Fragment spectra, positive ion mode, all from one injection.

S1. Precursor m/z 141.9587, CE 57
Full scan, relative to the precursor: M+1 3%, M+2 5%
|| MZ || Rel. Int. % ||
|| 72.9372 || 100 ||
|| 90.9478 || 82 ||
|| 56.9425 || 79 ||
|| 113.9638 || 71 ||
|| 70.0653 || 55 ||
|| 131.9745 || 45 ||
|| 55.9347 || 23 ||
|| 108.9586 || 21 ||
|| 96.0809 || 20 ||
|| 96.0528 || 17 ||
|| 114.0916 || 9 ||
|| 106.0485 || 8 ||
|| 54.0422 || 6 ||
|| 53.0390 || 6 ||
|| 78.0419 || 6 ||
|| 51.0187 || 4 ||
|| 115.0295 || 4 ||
Reads as inorganic or metal-containing ion. Estimated probability 0.80. tR 519 s.

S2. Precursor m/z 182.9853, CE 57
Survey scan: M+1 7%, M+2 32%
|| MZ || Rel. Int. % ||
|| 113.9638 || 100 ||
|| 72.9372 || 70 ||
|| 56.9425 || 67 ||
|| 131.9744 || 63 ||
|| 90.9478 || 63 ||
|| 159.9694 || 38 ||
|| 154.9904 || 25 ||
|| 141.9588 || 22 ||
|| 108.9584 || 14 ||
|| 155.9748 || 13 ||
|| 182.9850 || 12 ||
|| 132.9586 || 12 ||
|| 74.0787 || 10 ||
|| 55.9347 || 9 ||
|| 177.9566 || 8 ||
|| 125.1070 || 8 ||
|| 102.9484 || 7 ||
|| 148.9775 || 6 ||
Reads as inorganic or metal-containing ion. Estimated probability 0.80. tR 519 s.

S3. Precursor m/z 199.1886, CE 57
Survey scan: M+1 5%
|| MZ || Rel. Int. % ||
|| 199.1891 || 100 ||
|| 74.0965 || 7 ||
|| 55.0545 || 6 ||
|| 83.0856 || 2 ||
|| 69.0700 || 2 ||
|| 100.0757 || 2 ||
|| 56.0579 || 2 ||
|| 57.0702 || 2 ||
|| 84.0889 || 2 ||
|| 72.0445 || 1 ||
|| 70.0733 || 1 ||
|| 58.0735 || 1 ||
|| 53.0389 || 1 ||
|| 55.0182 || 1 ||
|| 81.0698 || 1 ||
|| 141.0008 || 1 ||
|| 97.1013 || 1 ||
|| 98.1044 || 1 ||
Likely Azacyclotridecan-2-one, O=C1CCCCCCCCCCCN1 (C12H23NO, [M+H]+). The selected precursor is its M+1 isotope peak. Estimated probability 0.72. tR 520 s.

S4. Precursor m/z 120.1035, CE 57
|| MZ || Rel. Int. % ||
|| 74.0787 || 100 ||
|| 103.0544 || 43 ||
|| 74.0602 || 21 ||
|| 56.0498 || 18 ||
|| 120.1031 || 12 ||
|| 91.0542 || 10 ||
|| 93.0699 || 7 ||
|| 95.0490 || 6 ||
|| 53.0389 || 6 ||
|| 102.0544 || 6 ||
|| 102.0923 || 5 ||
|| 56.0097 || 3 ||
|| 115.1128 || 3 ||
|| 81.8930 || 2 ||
Low-mass fragments fit 74.0602 C3H8NO+. No formula scored well. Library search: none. The spectrum may be mixed. tR 521 s.

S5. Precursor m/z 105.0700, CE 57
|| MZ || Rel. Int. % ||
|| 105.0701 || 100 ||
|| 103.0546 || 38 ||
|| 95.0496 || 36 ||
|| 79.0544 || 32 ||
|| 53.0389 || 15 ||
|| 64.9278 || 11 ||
Composition C8H9+; not identified further. The spectrum may be mixed. tR 522 s.

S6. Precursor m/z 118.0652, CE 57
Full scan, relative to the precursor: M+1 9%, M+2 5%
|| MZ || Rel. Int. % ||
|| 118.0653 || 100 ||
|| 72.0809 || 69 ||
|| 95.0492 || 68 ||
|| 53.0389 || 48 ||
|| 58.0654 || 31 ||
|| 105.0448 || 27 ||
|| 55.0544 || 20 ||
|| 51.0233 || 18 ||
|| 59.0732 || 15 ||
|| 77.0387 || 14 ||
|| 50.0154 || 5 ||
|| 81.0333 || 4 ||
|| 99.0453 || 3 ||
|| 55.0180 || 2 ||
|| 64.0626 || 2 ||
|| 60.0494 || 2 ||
Composition C8H8N+; not identified further. tR 523 s.

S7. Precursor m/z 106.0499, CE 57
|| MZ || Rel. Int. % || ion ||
|| 60.0446 || 100 || C2H6NO+ ||
|| 64.9275 || 24 ||  ||
|| 88.0755 || 14 ||  ||
|| 88.0392 || 11 || C3H6NO2+ ||
|| 70.0654 || 9 ||  ||
|| 94.9532 || 4 ||  ||
Likely SERINE, NC(CO)C(=O)O (C3H7NO3, [M+H]+). A better scan would help confirm this. Estimated probability 0.79. tR 523 s.
Structure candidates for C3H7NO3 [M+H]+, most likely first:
- SERINE, NC(CO)C(=O)O (0.79)
- other (0.21)

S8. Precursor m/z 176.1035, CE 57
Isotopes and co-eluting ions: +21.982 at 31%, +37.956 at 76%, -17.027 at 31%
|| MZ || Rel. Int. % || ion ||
|| 70.0652 || 100 || C4H8N+ ||
|| 113.0704 || 52 || C5H9N2O+ ||
|| 159.0767 || 45 || C6H11N2O3+ ||
|| 91.0544 || 10 ||  ||
Likely Citrulline, NC(=O)NCCCC(N)C(=O)O (C6H13N3O3, [M+H]+). Likely class: Carboxylic acids and derivatives. Estimated probability 0.80. tR 523 s.
Structure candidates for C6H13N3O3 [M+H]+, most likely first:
- Citrulline, NC(=O)NCCCC(N)C(=O)O (0.80)
- other (0.20)

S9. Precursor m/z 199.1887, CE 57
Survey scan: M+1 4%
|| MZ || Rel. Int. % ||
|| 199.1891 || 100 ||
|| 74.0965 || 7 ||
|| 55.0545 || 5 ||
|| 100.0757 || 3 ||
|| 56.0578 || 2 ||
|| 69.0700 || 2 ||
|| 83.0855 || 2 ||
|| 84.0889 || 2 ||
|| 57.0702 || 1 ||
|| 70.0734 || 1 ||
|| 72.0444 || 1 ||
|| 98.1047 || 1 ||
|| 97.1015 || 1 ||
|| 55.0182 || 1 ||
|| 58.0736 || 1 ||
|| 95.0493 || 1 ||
Likely Azacyclotridecan-2-one, O=C1CCCCCCCCCCCN1 (C12H23NO, [M+H]+). The selected precursor is its M+1 isotope peak. Estimated probability 0.72. tR 524 s.

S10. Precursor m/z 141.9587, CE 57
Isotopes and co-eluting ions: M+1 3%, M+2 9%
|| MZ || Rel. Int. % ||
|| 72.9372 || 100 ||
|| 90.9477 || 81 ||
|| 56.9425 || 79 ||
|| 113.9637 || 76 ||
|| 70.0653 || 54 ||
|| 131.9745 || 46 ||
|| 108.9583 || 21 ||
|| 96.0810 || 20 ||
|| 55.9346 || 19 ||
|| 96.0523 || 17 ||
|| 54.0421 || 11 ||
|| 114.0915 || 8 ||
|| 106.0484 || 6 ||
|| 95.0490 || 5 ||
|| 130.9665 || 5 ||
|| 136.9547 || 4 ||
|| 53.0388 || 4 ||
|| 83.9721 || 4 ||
Reads as inorganic or metal-containing ion. Estimated probability 0.80. tR 525 s.

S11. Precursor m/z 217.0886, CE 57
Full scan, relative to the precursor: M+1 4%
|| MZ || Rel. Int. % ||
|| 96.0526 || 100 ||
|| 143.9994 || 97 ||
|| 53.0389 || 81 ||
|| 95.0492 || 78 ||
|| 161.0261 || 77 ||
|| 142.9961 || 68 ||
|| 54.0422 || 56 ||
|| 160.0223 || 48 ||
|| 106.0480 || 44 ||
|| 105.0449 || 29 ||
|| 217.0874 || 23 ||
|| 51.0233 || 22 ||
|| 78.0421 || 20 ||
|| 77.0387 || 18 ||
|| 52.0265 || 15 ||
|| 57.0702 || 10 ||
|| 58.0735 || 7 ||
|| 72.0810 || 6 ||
Likely magnesium adduct ion: MgC4H16N3O4Na+. Estimated probability 0.55. tR 525 s.

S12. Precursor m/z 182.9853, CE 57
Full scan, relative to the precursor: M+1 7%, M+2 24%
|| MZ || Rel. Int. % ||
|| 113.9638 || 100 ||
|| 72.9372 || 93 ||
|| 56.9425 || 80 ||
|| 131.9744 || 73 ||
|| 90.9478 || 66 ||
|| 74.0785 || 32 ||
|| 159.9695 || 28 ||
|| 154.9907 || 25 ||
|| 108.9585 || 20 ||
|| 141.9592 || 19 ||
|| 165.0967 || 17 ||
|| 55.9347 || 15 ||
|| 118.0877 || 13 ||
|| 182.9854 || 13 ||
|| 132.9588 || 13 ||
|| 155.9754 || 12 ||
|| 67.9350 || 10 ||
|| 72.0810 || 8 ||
Reads as inorganic or metal-containing ion. Estimated probability 0.80. tR 526 s.

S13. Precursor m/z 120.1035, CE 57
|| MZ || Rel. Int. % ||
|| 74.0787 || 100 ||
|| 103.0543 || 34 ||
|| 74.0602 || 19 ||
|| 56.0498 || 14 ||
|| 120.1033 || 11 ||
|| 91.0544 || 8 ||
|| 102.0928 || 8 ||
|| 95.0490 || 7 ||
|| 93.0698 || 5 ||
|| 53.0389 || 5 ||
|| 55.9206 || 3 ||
Low-mass fragments fit 74.0602 C3H8NO+. No formula scored well. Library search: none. The spectrum may be mixed. tR 526 s.

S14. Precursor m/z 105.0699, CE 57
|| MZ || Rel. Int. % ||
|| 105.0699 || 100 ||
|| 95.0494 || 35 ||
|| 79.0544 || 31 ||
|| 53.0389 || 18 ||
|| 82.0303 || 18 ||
Composition C8H9+; not identified further. The spectrum may be mixed. tR 527 s.

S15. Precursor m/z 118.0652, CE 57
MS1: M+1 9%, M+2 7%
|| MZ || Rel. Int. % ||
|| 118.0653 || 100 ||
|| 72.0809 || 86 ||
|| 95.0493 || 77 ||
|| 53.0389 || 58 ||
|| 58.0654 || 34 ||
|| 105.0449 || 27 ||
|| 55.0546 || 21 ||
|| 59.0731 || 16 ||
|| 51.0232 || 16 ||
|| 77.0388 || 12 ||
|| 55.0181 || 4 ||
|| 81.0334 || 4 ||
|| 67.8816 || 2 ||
Composition C8H8N+; not identified further. tR 527 s.

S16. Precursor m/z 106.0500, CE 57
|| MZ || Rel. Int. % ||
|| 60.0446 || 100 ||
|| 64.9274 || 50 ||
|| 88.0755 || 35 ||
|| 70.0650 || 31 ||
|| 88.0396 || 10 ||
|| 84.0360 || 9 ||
Likely SERINE, NC(CO)C(=O)O (C3H7NO3, [M+H]+). tR 528 s.

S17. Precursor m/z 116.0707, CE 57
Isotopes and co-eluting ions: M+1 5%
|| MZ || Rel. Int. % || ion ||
|| 70.0653 || 100 || C4H8N+ ||
|| 116.0707 || 11 || precursor ||
C5H10NO2+; most likely C5H9NO2 as [M+H]+. No structure assigned. Estimated probability 0.77. tR 528 s.
Structure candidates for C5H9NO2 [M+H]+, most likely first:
- Proline, O=C(O)C1CCCN1 (0.34)
- other (0.66)

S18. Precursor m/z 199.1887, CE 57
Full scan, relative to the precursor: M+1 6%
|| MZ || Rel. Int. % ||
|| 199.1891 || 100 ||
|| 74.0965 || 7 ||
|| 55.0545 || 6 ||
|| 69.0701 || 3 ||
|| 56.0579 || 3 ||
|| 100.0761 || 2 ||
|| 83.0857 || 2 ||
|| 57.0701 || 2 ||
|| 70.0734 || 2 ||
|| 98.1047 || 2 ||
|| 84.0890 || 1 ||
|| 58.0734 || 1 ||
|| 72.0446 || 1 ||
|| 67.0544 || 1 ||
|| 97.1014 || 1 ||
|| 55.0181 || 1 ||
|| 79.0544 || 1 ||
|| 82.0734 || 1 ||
Likely Azacyclotridecan-2-one, O=C1CCCCCCCCCCCN1 (C12H23NO, [M+H]+). The selected precursor is its M+1 isotope peak. Estimated probability 0.72. tR 529 s.

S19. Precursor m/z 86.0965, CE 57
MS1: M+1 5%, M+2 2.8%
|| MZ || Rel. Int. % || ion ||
|| 86.0965 || 100 || precursor ||
|| 69.0700 || 34 || C5H9+ ||
|| 57.0576 || 14 ||  ||
|| 69.0336 || 11 ||  ||
|| 56.0497 || 6 || C3H6N+ ||
|| 53.0024 || 5 ||  ||
|| 58.0654 || 4 || C3H8N+ ||
C5H12N+; most likely C5H11N as [M+H]+. No structure assigned. Estimated probability 0.80. tR 529 s.
Structure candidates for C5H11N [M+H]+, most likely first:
- pentan-2-imine, CCCC(C)=N (0.07)
- Piperidine, C1CCNCC1 (0.07)
- other (0.86)

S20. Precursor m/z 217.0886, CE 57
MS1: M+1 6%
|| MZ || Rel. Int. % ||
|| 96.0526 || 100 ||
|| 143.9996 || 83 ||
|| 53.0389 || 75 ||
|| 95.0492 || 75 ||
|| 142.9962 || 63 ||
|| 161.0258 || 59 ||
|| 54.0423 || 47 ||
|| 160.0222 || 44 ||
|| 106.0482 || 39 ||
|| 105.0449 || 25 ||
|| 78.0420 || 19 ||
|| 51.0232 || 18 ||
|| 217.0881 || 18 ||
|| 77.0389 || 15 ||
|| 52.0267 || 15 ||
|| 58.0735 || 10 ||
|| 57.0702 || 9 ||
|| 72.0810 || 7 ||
Likely magnesium adduct ion: MgC4H16N3O4Na+. Estimated probability 0.55. tR 530 s.

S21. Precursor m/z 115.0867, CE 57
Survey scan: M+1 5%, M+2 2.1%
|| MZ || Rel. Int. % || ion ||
|| 70.0653 || 100 || C4H8N+ ||
|| 115.0868 || 10 || precursor ||
|| 97.0761 || 4 ||  ||
Composition C5H11N2O+; not identified further. Estimated probability 1.00. tR 530 s.
Structure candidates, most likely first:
- Ornithine, NCCCC(N)C(=O)O as [M+H-H2O]+ (0.30)
- prolinamide, NC(=O)C1CCCN1 as [M+H]+ (0.06)
- other (0.64)

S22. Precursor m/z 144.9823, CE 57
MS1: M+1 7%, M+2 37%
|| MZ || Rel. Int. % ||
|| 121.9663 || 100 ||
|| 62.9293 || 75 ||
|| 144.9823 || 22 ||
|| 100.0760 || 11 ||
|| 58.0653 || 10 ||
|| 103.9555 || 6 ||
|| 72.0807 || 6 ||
Reads as inorganic or metal-containing ion. A better scan would help confirm this. Estimated probability 0.78. tR 531 s.

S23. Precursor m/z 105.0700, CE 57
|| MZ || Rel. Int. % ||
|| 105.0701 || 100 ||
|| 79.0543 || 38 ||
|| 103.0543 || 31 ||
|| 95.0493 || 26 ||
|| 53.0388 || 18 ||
Composition C8H9+; not identified further. The spectrum may be mixed. tR 532 s.

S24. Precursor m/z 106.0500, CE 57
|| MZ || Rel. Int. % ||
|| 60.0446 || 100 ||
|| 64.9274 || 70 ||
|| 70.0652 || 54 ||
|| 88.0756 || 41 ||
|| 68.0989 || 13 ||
Composition C3H8NO3+; not identified further. A better scan would help confirm this. Much of the strong signal is not assigned to this ion. The spectrum may be mixed. tR 533 s.

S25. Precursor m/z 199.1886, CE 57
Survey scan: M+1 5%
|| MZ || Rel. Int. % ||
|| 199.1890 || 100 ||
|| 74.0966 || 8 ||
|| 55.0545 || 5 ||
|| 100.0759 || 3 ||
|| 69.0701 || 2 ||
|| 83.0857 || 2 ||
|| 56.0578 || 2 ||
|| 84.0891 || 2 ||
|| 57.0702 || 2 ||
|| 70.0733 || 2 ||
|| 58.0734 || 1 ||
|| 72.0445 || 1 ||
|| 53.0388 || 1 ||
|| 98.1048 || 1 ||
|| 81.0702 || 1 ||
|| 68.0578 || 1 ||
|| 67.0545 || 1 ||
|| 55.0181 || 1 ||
Likely Azacyclotridecan-2-one, O=C1CCCCCCCCCCCN1 (C12H23NO, [M+H]+). The selected precursor is its M+1 isotope peak. Estimated probability 0.72. tR 533 s.

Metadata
Species named by the depositors: Eggerthella lenta
MS platform: Thermo Q Exactive HF hybrid Orbitrap
Sample metadata: arg group: R; time: 44; sample: R_c_TP3i_2; chromatography: HILIC; ACQUITY UPLC BEH Amide (150 x 2.1mm,1.7um); time point: TP3; material: Bacterial culture supernatant
Dataset: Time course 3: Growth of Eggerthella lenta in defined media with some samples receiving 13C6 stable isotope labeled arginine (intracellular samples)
